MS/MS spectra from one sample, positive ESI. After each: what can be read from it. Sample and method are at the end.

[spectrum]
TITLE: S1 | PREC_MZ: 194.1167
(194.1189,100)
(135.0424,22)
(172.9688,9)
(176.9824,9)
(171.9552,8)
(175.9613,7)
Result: Ion formula probably C11H16NO2+. Retention 0.3 min.

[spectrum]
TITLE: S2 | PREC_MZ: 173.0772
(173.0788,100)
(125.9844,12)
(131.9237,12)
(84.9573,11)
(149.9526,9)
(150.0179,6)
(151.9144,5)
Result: Ion formula probably C6H14NaO4+. This ion alone may not settle the call. Retention 0.5 min.

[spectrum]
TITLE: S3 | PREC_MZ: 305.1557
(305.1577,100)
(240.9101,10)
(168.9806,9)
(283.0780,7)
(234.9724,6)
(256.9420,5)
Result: Ion formula probably C12H26NaO7+. This ion alone may not settle the call. Retention 2.2 min.

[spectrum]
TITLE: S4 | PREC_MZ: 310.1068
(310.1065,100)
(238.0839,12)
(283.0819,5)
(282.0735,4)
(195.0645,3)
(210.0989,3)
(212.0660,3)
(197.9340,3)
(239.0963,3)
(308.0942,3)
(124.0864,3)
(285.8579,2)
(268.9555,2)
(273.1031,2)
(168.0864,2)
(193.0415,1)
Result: Ion formula probably C18H16NO4+. A better scan would help confirm this. Retention 2.4 min.

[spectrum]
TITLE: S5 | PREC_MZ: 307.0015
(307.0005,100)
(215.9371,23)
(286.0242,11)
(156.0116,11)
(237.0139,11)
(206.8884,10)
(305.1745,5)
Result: Ion formula probably C10H9ClN4NaO2S+. This ion alone may not settle the call. Retention 2.7 min.

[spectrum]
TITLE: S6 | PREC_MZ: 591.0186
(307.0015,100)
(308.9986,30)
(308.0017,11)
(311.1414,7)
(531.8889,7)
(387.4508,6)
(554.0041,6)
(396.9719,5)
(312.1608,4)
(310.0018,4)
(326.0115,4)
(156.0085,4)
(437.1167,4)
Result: The ion is C20H18Cl2N8NaO4S2+. Retention 2.7 min.

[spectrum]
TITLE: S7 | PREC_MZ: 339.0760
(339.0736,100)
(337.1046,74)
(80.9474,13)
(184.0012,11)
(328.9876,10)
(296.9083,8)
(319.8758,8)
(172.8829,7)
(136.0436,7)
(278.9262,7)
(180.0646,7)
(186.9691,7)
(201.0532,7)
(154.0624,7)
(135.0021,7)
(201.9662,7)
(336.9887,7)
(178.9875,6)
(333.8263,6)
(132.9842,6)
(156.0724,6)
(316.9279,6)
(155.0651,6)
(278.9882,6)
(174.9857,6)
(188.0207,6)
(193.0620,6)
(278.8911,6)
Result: Ion formula probably C13H15N4O5S+. A better scan would help confirm this. Retention 3.0 min.

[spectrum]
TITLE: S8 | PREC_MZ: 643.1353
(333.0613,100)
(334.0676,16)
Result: Ion formula probably C24H28N8NaO8S2+. Retention 3.1 min.

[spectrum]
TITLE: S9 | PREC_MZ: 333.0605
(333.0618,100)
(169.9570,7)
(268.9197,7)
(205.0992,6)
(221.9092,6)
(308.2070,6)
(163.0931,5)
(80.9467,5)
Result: The ion is C12H14N4NaO4S+. This ion alone may not settle the call. Retention 3.1 min.

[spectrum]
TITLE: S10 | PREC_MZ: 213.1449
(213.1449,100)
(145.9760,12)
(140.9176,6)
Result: Ion formula probably C10H22NaO3+. This ion alone may not settle the call. Retention 3.3 min.

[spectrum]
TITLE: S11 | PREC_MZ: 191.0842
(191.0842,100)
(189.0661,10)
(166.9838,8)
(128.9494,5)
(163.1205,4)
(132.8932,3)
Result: Ion formula probably C15H11+. Possibly formed in the source. Retention 3.4 min.

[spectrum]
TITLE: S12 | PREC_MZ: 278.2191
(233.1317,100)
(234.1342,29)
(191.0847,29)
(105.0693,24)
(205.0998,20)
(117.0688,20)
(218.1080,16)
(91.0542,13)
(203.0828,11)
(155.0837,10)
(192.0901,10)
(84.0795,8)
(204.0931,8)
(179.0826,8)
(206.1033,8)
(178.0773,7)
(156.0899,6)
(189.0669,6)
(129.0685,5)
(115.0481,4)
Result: Small ions: 84.0795 C5H10N+. Retention 3.4 min.

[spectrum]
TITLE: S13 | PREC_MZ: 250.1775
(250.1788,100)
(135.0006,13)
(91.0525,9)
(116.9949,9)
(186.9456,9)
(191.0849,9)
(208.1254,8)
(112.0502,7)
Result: Ion formula probably C15H24NO2+. A better scan would help confirm this. Retention 3.6 min.

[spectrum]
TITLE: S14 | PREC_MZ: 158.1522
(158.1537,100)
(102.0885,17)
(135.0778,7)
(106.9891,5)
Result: Ion formula probably C9H20NO+. A better scan would help confirm this. Retention 3.6 min.

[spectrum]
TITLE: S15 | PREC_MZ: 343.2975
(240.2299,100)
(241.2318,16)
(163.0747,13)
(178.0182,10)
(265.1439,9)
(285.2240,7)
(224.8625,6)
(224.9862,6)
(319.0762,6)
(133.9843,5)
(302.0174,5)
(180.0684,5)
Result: Ion formula probably C19H39N2O3+. A better scan would help confirm this. Retention 3.7 min.
Fragment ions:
240.2299 = C15H30NO+ loss of C4H9NO2
163.0747 = C10H11O2+ loss of C9H28N2O

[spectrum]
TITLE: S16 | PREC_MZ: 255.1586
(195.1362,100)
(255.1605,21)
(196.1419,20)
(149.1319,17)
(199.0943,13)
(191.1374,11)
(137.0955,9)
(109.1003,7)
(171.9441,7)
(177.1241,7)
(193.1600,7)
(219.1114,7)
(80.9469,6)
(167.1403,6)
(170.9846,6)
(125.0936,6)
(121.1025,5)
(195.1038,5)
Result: Likely formula C14H22O4 ([M+H]+, ion C14H23O4+). A better scan would help confirm this. Retention 3.7 min.
Fragment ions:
255.1605 = C14H23O4+ (precursor)
199.0943 = C10H15O4+ loss of C4H8
195.1362 = C12H19O2+ loss of C2H4O2
149.1319 = C11H17+ loss of C3H6O4
137.0955 = C9H13O+ loss of C5H10O3
109.1003 = C8H13+ loss of C6H10O4

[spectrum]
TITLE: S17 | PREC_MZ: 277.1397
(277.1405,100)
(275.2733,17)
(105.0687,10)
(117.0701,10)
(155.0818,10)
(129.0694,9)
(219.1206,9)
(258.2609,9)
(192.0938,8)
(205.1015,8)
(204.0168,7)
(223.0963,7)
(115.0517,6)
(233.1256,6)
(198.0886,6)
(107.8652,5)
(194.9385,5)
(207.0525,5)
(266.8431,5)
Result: The ion is C14H22NaO4+. This ion alone may not settle the call. Retention 3.7 min.

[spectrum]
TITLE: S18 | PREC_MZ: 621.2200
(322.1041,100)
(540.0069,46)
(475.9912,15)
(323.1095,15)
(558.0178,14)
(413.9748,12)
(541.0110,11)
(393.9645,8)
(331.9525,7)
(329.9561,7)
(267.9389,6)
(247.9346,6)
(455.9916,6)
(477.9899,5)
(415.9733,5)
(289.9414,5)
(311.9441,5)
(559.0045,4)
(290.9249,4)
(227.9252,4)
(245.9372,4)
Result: Ion formula probably C34H34N2NaO8+. A better scan would help confirm this. Retention 3.7 min.

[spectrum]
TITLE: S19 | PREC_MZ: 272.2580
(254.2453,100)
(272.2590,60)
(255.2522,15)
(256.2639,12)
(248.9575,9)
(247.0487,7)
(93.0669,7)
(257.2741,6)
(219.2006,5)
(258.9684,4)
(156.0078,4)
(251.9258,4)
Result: The ion is C16H34NO2+. A better scan would help confirm this. Retention 3.8 min.
Fragment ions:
272.2590 = C16H34NO2+ (precursor)
254.2453 = C16H32NO+ loss of H2O

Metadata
Organism: Homo sapiens
Instrument: maXis
This injection: run type: standard
Title: DrugMetabolism
